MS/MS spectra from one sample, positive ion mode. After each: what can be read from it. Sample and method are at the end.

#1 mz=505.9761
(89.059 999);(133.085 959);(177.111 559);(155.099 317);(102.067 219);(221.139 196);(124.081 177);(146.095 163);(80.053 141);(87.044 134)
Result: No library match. No formula scored well. Fragments with one fitting formula: 89.059 C4H9O2+, 87.044 C4H7O2+. RT = 232 s

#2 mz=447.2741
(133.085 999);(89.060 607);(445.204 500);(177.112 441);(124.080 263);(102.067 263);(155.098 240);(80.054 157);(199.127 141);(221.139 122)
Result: Best ion formula, uncertain: C26H39O6+. Another ion of the same compound would help confirm this. RT = 226 s

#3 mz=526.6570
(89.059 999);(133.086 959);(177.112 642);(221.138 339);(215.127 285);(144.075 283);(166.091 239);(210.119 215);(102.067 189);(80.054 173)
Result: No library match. No formula scored well. Fragments with one fitting formula: 89.059 C4H9O2+. RT = 233 s

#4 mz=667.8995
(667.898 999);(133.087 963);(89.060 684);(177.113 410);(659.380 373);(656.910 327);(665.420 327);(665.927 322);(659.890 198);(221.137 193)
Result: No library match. No formula scored well. Fragments with one fitting formula: 89.060 C4H9O2+. RT = 225 s

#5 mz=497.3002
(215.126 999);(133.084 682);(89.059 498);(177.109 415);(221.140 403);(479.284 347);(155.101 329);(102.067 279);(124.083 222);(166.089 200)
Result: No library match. No formula scored well. Fragments with one fitting formula: 89.059 C4H9O2+. RT = 233 s

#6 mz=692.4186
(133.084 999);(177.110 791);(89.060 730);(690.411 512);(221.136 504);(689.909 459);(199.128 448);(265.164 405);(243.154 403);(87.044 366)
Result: Best ion formula, uncertain: C34H62NO13+. This scan alone may not settle the call. Much of the strong signal is not assigned to this ion. RT = 228 s

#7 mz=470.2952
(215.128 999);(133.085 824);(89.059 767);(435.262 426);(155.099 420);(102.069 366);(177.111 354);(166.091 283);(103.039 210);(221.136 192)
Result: Ion formula C21H44NO10+; adduct and structure open. This scan alone may not settle the call. RT = 229 s

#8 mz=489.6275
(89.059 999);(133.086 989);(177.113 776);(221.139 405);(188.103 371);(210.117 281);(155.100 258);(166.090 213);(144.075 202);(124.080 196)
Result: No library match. No formula scored well. Fragments with one fitting formula: 89.059 C4H9O2+. RT = 230 s

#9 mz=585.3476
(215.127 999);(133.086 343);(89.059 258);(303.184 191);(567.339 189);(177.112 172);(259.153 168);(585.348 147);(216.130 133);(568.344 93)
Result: Ion C27H53O13+, likely [M+H]+ of C27H52O13; structure open. RT = 238 s.
Annotated peaks: 89.059 C4H9O2+ | 215.127 C11H19O4+ | 259.153 C13H23O5+ | 567.339 C27H51O12+ (H2O lost) | 585.348 precursor
Possible structures for C27H52O13 [M+H]+ (probability): O=C(O)CCCCCCCC(=O)OCCOCCOCCOCCOCCOCCOCCOCCOCCO (in silico) (0.10) | C#CCOCCOCCOCCOCCOCCOCCOCCOCCOCCOCCOCCOCCO (0.06) | something else (0.84)

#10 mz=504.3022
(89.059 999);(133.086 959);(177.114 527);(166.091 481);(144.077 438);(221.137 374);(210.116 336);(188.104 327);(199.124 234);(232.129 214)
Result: Best ion formula, uncertain: C21H46NO12+. This scan alone may not settle the call. RT = 231 s.
Annotated peaks: 89.059 C4H9O2+ | 221.137 C10H21O5+

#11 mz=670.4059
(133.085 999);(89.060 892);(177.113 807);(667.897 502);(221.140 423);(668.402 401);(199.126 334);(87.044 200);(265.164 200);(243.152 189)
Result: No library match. No formula scored well. Fragments with one fitting formula: 89.060 C4H9O2+, 87.044 C4H7O2+. RT = 226 s

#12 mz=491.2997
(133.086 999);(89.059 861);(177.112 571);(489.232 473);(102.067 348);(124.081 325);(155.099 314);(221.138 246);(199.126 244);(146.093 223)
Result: Best ion formula, uncertain: C28H43O7+. Another ion of the same compound would help confirm this. RT = 230 s

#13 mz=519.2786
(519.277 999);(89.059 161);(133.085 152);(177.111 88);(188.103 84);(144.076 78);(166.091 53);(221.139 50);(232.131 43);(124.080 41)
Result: Best ion formula, uncertain: C25H43O11+. This scan alone may not settle the call. RT = 232 s.
Annotated peaks: 89.059 C4H9O2+ | 221.139 C10H21O5+ | 519.277 precursor
Possible structures for C25H42O11 [M+H]+ (probability): O=Cc1ccc(OCCOCCOCCOCCOCCOCCOCCOCCOCCO)cc1 (0.17) | something else (0.83)

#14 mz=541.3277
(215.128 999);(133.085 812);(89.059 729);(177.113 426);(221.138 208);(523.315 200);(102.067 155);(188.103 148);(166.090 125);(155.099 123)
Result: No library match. No formula scored well. Losses from the precursor: H2O to 523.315. Fragments with one fitting formula: 89.059 C4H9O2+. RT = 235 s

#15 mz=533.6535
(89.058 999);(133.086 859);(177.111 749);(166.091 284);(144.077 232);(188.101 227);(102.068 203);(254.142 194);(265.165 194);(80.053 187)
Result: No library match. No formula scored well. RT = 234 s

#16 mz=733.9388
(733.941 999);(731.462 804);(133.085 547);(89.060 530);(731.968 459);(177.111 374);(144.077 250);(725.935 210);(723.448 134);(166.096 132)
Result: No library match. No formula scored well. Fragments with one fitting formula: 89.060 C4H9O2+. RT = 230 s

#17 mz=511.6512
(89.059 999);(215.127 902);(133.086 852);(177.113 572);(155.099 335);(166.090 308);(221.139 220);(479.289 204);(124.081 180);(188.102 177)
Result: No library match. No formula scored well. Fragments with one fitting formula: 89.059 C4H9O2+. RT = 233 s

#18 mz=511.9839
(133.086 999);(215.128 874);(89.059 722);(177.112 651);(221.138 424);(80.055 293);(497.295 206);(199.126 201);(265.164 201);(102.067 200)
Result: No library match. No formula scored well. Fragments with one fitting formula: 89.059 C4H9O2+. RT = 233 s

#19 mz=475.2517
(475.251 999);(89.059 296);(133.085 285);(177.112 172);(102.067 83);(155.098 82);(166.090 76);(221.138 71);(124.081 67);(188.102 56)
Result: Ion C21H40NaO10+, likely [M+Na]+ of C21H40O10; structure open. Another ion of the same compound would help confirm this. RT = 229 s.
Annotated peaks: 89.059 C4H9O2+ | 221.138 C10H21O5+ | 475.251 precursor

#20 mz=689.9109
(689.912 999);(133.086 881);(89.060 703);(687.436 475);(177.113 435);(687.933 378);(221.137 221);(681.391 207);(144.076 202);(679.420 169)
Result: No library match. No formula scored well. Fragments with one fitting formula: 144.076 C5H10N3O2+, 89.060 C4H9O2+. RT = 227 s

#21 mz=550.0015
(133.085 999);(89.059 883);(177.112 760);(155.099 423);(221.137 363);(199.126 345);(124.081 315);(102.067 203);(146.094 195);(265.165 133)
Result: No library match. No formula scored well. Fragments with one fitting formula: 89.059 C4H9O2+. RT = 236 s

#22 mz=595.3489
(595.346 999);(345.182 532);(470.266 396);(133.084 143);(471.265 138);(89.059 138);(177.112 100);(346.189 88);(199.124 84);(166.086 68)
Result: Best ion formula, uncertain: C33H47N4O6+. Likely class: Tetrapyrroles and derivatives. RT = 235 s.
Annotated peaks: 166.086 C9H12NO2+ | 345.182 C19H25N2O4+ | 346.189 C22H24N3O+ | 471.265 C30H35N2O3+ | 595.346 precursor

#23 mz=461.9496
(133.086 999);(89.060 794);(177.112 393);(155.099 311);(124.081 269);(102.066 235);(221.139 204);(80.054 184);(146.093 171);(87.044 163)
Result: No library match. No formula scored well. Fragments with one fitting formula: 89.060 C4H9O2+, 87.044 C4H7O2+. RT = 228 s

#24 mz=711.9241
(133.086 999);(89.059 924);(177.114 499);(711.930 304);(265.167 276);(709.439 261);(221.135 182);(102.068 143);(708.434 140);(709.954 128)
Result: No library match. No formula scored well. Fragments with one fitting formula: 89.059 C4H9O2+. RT = 229 s

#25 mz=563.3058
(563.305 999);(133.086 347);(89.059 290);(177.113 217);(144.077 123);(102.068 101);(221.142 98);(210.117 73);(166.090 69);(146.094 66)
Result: Ion C25H48NaO12+, likely [M+Na]+ of C25H48O12; structure open. Another ion of the same compound would help confirm this. RT = 236 s.
Annotated peaks: 89.059 C4H9O2+ | 563.305 precursor

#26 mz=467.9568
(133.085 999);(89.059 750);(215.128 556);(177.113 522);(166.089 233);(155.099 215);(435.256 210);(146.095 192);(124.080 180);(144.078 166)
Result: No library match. No formula scored well. Fragments with one fitting formula: 89.059 C4H9O2+. RT = 228 s

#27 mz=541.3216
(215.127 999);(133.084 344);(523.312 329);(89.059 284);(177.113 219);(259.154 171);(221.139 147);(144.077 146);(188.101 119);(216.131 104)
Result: Ion C25H49O12+, likely [M+H]+ of C25H48O12; structure open. RT = 234 s.
Annotated peaks: 89.059 C4H9O2+ | 215.127 C11H19O4+ | 221.139 C10H21O5+ | 259.154 C13H23O5+ | 523.312 C25H47O11+ (H2O lost)
Possible structures for C25H48O12 [M+H]+ (probability): O=C(O)CCCCCCCC(=O)OCCOCCOCCOCCOCCOCCOCCOCCO (in silico) (0.17) | something else (0.83)

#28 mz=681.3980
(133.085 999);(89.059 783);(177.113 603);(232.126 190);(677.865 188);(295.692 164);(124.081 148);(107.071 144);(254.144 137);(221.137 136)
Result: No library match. No formula scored well. Fragments with one fitting formula: 107.071 C4H11O3+, 89.059 C4H9O2+. RT = 227 s

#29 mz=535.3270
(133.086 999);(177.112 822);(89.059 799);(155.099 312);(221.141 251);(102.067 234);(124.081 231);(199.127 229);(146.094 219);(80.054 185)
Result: Best ion formula, uncertain: C30H47O8+. This scan alone may not settle the call. RT = 235 s

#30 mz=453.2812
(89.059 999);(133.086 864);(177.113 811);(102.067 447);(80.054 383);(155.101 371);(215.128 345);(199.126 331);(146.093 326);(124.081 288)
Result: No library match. No formula scored well. Fragments with one fitting formula: 89.059 C4H9O2+. RT = 227 s

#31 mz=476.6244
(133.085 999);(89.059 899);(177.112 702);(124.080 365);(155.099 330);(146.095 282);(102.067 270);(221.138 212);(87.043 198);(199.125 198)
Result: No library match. No formula scored well. Fragments with one fitting formula: 146.095 C10H12N+, 89.059 C4H9O2+, 87.043 C4H7O2+. RT = 230 s

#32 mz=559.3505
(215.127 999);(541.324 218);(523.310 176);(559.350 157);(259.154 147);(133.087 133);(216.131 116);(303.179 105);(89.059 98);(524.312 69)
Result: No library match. No formula scored well. Fragments with one fitting formula: 89.059 C4H9O2+. RT = 234 s

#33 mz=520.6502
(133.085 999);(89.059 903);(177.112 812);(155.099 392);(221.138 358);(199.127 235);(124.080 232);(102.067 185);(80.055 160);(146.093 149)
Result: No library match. No formula scored well. Fragments with one fitting formula: 89.059 C4H9O2+. RT = 233 s

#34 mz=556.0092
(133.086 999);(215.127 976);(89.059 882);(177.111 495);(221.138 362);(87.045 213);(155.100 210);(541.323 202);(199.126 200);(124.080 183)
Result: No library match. No formula scored well. Fragments with one fitting formula: 89.059 C4H9O2+, 87.045 C4H7O2+. RT = 236 s

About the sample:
Species: Homo sapiens
Instrument: maXis impact HD
Preparation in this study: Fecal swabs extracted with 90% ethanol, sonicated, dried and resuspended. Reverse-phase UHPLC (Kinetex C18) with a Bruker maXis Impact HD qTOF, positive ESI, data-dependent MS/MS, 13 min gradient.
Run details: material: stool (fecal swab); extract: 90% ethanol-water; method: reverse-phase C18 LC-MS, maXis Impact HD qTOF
Title: American Gut Phase 1 - Metabolomics
